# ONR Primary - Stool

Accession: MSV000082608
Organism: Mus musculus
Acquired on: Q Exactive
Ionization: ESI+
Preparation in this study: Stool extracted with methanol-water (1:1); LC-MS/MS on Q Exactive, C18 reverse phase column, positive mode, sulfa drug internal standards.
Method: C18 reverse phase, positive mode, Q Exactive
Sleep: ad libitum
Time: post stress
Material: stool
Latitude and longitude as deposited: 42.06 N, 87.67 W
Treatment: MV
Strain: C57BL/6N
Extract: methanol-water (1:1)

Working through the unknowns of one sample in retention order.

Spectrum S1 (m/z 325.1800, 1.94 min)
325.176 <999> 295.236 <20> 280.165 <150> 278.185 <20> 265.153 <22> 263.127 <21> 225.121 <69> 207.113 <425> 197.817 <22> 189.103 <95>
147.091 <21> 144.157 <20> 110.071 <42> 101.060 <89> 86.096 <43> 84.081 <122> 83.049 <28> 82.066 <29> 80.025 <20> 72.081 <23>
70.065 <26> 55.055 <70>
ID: Low-mass fragments fit 110.071 C5H8N3+, 101.060 C5H9O2+, 86.096 C5H12N+, 84.081 C5H10N+, 83.049 C5H7O+, 82.066 C5H8N+, 72.081 C4H10N+, 70.065 C4H8N+, 55.055 C4H7+. Possible markers: 84.081 (lysine or pipecolate immonium). No confident formula. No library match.

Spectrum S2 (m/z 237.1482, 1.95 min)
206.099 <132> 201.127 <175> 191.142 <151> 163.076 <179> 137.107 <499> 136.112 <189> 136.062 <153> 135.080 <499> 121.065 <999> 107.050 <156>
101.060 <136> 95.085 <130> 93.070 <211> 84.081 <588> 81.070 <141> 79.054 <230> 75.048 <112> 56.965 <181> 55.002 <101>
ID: Neutral losses: 2 H2O to 201.127. Low-mass fragments fit 135.080 C9H11O+, 121.065 C8H9O+, 107.050 C7H7O+, 101.060 C5H9O2+, 95.085 C7H11+, 93.070 C7H9+, 84.081 C5H10N+, 81.070 C6H9+, 79.054 C6H7+. Possible markers: 84.081 (lysine or pipecolate immonium). No confident formula. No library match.

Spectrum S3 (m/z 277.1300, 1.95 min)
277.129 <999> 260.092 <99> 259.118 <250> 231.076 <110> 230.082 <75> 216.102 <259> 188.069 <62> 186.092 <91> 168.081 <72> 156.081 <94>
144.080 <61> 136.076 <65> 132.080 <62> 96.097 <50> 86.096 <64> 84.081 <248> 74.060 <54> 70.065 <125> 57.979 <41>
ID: Formula candidates: C13H17N4O3+ (82% of fragment height). The first would be C13H16N4O3 as [M+H]+. Under C13H17N4O3+: main product ions: 259.118 C13H15N4O2+, 231.076 C12H11N2O3+, 186.092 C12H12NO+, 168.081 C12H10N+, 156.081 C11H10N+, 144.080 C10H10N+, 136.076 C8H10NO+, 132.080 C9H10N+, 86.096 C5H12N+, 84.081 C5H10N+, 74.060 C3H8NO+, 70.065 C4H8N+. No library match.

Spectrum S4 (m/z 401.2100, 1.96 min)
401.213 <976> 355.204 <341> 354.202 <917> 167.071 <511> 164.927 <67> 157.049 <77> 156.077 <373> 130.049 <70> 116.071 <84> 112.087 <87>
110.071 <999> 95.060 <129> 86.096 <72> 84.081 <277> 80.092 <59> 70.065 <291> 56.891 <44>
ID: Low-mass fragments fit 167.071 C9H11O3+, 157.049 C7H9O4+, 156.077 C6H10N3O2+, 116.071 C5H10NO2+, 112.087 C5H10N3+, 110.071 C5H8N3+, 95.060 C5H7N2+, 86.096 C5H12N+, 84.081 C5H10N+, 70.065 C4H8N+. Possible markers: 110.071 (histidine immonium), 84.081 (lysine or pipecolate immonium), 70.065 (proline immonium). No confident formula. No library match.

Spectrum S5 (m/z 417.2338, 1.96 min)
417.236 <516> [C18H33N4O7+ precursor] 352.958 <41> 324.745 <46> 239.070 <57> 175.119 <999> [C6H15N4O2+] 172.060 <247> [C7H10NO4+] 158.092 <173> [C6H12N3O2+] 137.024 <46> [C7H5O3+] 130.098 <194> [C5H12N3O+] 116.071 <212> [C5H10NO2+]
112.087 <42> [C5H10N3+] 105.991 <48> 86.096 <58> [C5H12N+] 84.081 <81> [C5H10N+] 72.951 <31> 72.081 <62> [C4H10N+] 70.065 <437> [C4H8N+] 60.056 <240>
ID: C18H33N4O7+; most likely C18H32N4O7 as [M+H]+. No structure assigned. This scan alone may not settle the call.

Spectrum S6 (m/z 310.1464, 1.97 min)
310.146 <999> [C16H24NO3S+ precursor] 264.170 <10> 264.141 <14> 147.030 <15> 146.027 <695> [C5H8NO2S+ (loss of C11H16O)] 144.011 <9> 105.000 <50> [C3H5O2S+] 100.021 <159> [C4H6NS+] 86.990 <14> 84.081 <9>
58.995 <11>
ID: Tentative composition C16H24NO3S+. This scan alone may not settle the call.

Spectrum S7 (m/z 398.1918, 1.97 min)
398.191 <999> [C18H28N3O7+ precursor] 381.168 <7> 380.181 <151> [C18H26N3O6+ (loss of H2O)] 362.171 <59> [C18H24N3O5+ (loss of 2 H2O)] 354.201 <17> [C17H28N3O5+ (loss of CO2)] 353.171 <8> 352.222 <9> 352.184 <11> 336.191 <14> [C17H26N3O4+ (loss of CH2O3)] 334.176 <16> [C17H24N3O4+ (loss of CH2O2 + H2O)]
325.176 <28> [C16H25N2O5+ (loss of C2H3NO2)] 319.162 <8> 318.179 <36> 316.164 <32> 307.164 <53> [C16H23N2O4+ (loss of C2H5NO3)] 289.154 <13> [C16H21N2O3+ (loss of C2H7NO4)] 246.834 <8> 165.102 <12> [C9H13N2O+] 156.077 <274> [C6H10N3O2+] 152.094 <40> [C8H12N2O+•]
125.096 <12> [C8H13O+] 112.087 <74> [C5H10N3+] 110.071 <252> [C5H8N3+] 109.076 <16> [C6H9N2+] 107.085 <8> 97.101 <17> [C7H13+] 95.060 <109> [C5H7N2+] 86.096 <9> 84.081 <28> [C5H10N+] 83.085 <7>
83.060 <51> [C4H7N2+] 81.070 <7> 70.065 <15> [C4H8N+] 66.910 <7>
ID: C18H28N3O7+; most likely C18H27N3O7 as [M+H]+. No structure assigned. This scan alone may not settle the call.

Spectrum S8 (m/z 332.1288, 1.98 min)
332.128 <999> [C16H23NNaO3S+ precursor] 288.138 <322> [C15H23NNaOS+ (loss of CO2)] 200.251 <41> 163.045 <56> [C9H9NS+•] 130.087 <83> [C6H12NO2+] 130.029 <41> 108.044 <51> [C6H6NO+] 86.097 <65> [C5H12N+] 84.081 <237> [C5H10N+] 70.065 <96> [C4H8N+]
55.946 <37>
ID: Tentative composition C16H23NNaO3S+. Another ion of the same compound would help confirm this.
